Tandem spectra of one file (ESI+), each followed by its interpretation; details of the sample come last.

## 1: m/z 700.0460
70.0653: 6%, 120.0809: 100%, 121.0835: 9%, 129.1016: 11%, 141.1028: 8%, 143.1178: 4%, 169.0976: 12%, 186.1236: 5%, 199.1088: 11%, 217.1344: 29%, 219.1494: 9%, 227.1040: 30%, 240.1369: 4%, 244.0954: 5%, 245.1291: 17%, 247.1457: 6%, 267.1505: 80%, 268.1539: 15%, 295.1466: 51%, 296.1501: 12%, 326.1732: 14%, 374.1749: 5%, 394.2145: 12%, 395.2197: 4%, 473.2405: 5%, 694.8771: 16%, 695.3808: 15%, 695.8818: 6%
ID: Low-mass fragments fit 141.1028 C7H13N2O+, 120.0809 C8H10N+, 70.0653 C4H8N+. Often a marker: 120.0809 (phenylalanine immonium); isomers are possible. Retention time: 4.2 min.

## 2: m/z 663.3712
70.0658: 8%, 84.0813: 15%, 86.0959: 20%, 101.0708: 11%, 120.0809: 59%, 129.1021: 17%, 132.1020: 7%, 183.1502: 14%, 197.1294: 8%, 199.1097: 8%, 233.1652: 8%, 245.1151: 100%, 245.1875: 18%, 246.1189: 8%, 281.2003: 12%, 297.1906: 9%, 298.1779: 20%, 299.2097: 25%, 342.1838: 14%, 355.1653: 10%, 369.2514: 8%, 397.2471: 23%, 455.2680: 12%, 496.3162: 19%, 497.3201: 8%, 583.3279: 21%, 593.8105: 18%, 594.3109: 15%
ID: Low-mass fragments fit 120.0809 C8H10N+, 101.0708 C4H9N2O+, 86.0959 C5H12N+, 84.0813 C5H10N+, 70.0658 C4H8N+. Often a marker: 120.0809 (phenylalanine immonium), 86.0959 (leucine or isoleucine immonium), 84.0813 (lysine or pipecolate immonium); isomers are possible. Retention time: 4.2 min.

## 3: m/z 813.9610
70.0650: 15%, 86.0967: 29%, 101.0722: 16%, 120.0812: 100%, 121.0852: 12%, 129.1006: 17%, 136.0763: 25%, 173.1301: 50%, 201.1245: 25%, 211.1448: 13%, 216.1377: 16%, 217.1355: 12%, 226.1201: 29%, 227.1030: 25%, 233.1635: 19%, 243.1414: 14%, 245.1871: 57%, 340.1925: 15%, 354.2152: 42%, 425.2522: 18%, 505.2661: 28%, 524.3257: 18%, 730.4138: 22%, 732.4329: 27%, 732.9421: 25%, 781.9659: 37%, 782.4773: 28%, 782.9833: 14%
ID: Low-mass fragments fit 136.0763 C8H10NO+, 120.0812 C8H10N+, 86.0967 C5H12N+, 70.0650 C4H8N+. Often a marker: 136.0763 (tyrosine immonium), 120.0812 (phenylalanine immonium), 86.0967 (leucine or isoleucine immonium); isomers are possible. Retention time: 4.2 min.

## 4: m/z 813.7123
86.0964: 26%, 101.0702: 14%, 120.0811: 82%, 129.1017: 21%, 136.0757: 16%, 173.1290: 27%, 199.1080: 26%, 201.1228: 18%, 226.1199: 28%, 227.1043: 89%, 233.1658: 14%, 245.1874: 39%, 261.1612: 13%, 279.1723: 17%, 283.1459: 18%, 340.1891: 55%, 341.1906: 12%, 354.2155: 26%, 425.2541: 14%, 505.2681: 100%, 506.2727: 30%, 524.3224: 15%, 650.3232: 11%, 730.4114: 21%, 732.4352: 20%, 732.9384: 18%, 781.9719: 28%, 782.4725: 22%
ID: Low-mass fragments fit 120.0811 C8H10N+, 101.0702 C4H9N2O+, 86.0964 C5H12N+. Often a marker: 120.0811 (phenylalanine immonium), 86.0964 (leucine or isoleucine immonium); isomers are possible. Retention time: 4.2 min.

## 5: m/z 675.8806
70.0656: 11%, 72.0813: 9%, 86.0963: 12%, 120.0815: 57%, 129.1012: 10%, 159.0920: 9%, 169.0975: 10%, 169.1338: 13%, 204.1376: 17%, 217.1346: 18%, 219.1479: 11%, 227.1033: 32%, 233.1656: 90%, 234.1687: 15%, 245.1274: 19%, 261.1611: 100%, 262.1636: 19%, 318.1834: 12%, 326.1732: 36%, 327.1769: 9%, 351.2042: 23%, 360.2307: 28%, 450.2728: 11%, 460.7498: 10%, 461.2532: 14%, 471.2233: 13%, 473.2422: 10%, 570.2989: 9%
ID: Low-mass fragments fit 159.0920 C10H11N2+, 120.0815 C8H10N+, 86.0963 C5H12N+, 72.0813 C4H10N+, 70.0656 C4H8N+. Often a marker: 120.0815 (phenylalanine immonium); isomers are possible. Retention time: 4.3 min.

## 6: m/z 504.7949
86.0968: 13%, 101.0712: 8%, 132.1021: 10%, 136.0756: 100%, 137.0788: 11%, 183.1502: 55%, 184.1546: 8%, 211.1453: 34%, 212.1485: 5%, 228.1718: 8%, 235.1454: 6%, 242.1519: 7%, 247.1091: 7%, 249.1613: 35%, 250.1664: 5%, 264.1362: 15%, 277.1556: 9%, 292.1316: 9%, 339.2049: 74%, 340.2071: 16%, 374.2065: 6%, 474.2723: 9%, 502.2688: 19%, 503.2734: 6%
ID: Low-mass fragments fit 132.1021 C6H14NO2+, 101.0712 C4H9N2O+, 86.0968 C5H12N+. Retention time: 4.2 min.

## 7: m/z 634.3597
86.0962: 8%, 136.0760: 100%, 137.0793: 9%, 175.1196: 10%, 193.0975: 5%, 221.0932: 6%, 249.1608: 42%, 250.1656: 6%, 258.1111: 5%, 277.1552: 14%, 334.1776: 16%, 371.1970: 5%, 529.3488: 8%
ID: Low-mass fragments fit 136.0760 C8H10NO+, 86.0962 C5H12N+. Often a marker: 136.0760 (tyrosine immonium); isomers are possible. Retention time: 4.2 min.

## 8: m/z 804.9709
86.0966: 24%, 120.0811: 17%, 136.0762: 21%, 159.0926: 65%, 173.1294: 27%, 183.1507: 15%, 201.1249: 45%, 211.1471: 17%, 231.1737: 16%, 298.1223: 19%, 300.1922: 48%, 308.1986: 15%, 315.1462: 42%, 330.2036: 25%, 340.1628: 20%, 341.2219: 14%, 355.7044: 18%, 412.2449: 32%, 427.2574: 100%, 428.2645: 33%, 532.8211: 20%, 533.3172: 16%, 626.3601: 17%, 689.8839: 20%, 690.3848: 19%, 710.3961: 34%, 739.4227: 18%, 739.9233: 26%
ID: Low-mass fragments fit 136.0762 C8H10NO+, 120.0811 C8H10N+, 86.0966 C5H12N+. Often a marker: 136.0762 (tyrosine immonium), 120.0811 (phenylalanine immonium), 86.0966 (leucine or isoleucine immonium); isomers are possible. Retention time: 4.2 min.

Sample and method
Organism or sample type: Mus musculus
Instrument: impact
Preparation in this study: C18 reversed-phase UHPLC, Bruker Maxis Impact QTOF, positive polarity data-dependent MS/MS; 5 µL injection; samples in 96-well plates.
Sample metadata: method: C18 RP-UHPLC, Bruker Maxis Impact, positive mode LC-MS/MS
